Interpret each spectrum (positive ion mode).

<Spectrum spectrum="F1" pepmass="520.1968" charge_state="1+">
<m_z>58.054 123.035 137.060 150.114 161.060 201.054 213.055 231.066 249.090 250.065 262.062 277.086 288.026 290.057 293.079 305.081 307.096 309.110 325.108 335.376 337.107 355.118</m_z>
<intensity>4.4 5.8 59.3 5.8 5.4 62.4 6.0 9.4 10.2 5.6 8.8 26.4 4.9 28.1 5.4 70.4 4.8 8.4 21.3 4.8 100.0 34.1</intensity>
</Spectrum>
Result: Best ion formula, uncertain: C29H30NO8+. Confidence 0.59. Retention time: 161 s.
Peaks:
  137.060 C8H9O2+
  150.114 C6H16NO3+
  161.060 C10H9O2+
  201.054 C12H9O3+
  213.055 C13H9O3+
  231.066 C13H11O4+
  277.086 C18H13O3+
  290.057 C18H10O4+•
  305.081 C19H13O4+
  307.096 C19H15O4+
  325.108 C19H17O5+
  337.107 C20H17O5+
  355.118 C20H19O6+

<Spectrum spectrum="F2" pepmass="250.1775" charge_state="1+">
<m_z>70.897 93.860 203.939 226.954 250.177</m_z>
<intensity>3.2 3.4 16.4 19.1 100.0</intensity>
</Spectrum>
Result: Best ion formula, uncertain: C13H25NNaO2+. Another ion of the same compound would help confirm this. Retention time: 176 s.

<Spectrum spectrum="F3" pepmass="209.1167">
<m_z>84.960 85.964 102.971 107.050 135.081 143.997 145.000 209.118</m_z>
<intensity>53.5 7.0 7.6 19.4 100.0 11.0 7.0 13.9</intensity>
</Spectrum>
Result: Best ion formula, uncertain: C12H17O3+. This spectrum alone may not be enough to confirm it. Confidence 0.84. Retention time: 201 s.
Peaks:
  107.050 C7H7O+
  135.081 C9H11O+ (C3H6O2 lost)
  209.118 C12H17O3+ precursor

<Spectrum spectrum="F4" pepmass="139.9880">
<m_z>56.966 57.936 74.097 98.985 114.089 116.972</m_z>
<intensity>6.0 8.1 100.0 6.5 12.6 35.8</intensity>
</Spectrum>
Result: Likely inorganic or metal-containing ion. A better scan would help confirm this. Confidence 0.77. Retention time: 209 s.

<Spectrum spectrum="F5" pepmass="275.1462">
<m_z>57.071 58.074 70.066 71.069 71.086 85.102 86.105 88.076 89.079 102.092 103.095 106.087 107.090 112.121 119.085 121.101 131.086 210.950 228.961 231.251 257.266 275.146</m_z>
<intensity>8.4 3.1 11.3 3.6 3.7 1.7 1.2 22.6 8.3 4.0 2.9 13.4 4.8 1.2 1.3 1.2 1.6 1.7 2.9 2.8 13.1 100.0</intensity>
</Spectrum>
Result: Fragments with one fitting formula: 131.086 C10H11+, 121.101 C9H13+, 119.085 C9H11+, 106.087 C4H12NO2+, 85.102 C6H13+, 71.086 C5H11+, 70.066 C4H8N+, 57.071 C4H9+. Formula: undetermined. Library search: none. Retention time: 202 s.

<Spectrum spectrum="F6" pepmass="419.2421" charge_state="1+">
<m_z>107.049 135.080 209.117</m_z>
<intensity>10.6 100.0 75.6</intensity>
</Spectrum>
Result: Likely CC(C)OCC(O)COc1ccc(C(C)(C)c2ccc(OCC(O)CO)cc2)cc1 (C24H34O6, [M+H]+). Class: Benzene and substituted derivatives. Confidence 0.72. Retention time: 200 s.
Possible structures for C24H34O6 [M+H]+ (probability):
  0.72 CC(C)OCC(O)COc1ccc(C(C)(C)c2ccc(OCC(O)CO)cc2)cc1
  0.28 none of these
Peaks:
  107.049 C7H7O+
  135.080 C9H11O+
  209.117 C12H17O3+

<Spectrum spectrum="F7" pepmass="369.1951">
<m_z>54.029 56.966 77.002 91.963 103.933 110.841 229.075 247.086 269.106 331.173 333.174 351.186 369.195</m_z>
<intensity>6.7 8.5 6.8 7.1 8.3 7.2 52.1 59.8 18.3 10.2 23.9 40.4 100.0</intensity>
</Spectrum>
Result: Precursor loses H2O to 351.186, 2 H2O to 333.174. Candidate ion formulas, none certain: C16H35O5P2+ 0.19; C17H29N4O3S+ 0.11. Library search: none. Retention time: 167 s.

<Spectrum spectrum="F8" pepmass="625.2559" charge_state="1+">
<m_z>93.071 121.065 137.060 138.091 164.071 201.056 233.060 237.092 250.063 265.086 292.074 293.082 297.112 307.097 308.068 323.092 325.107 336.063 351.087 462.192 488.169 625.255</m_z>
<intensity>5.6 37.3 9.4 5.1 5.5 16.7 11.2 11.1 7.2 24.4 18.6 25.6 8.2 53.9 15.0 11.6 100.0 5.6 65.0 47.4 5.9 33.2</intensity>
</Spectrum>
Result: [M+H]+ of C36H36N2O8; probably Grossamide or its isomer, COc1cc(C2Oc3c(OC)cc(C=CC(=O)NCCc4ccc(O)cc4)cc3C2C(=O)NCCc2ccc(O)cc2)ccc1O or a near isomer. Class: 2-arylbenzofuran flavonoids. Confidence 0.84. Retention time: 165 s.
Possible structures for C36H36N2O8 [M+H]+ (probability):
  0.36 Grossamide or its isomer, COc1cc(C2Oc3c(OC)cc(C=CC(=O)NCCc4ccc(O)cc4)cc3C2C(=O)NCCc2ccc(O)cc2)ccc1O
  0.05 COc1cc(C=C(C(=O)NCCc2ccc(O)cc2)C(=Cc2ccc(O)c(OC)c2)C(=O)NCCc2ccc(O)cc2)ccc1O
  0.03 COc1cc(O)cc(C2Oc3c(OC)cc(C=CC(=O)NCCc4ccc(O)cc4)cc3C2C(=O)NCCc2ccc(O)cc2)c1
  0.56 none of these
Peaks:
  93.071 C7H9+
  121.065 C8H9O+
  137.060 C8H9O2+
  138.091 C8H12NO+
  164.071 C9H10NO2+
  201.056 C12H9O3+
  233.060 C16H9O2+
  237.092 C16H13O2+
  265.086 C17H13O3+
  292.074 C18H12O4+•
  293.082 C18H13O4+
  297.112 C18H17O4+
  307.097 C19H15O4+
  308.068 C18H12O5+•
  323.092 C19H15O5+
  325.107 C19H17O5+
  351.087 C20H15O6+
  462.192 C27H28NO6+
  488.169 C28H26NO7+
  625.255 C36H37N2O8+ precursor

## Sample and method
Organism or sample type: Solanum tuberosum
Acquired on: Orbitrap
Run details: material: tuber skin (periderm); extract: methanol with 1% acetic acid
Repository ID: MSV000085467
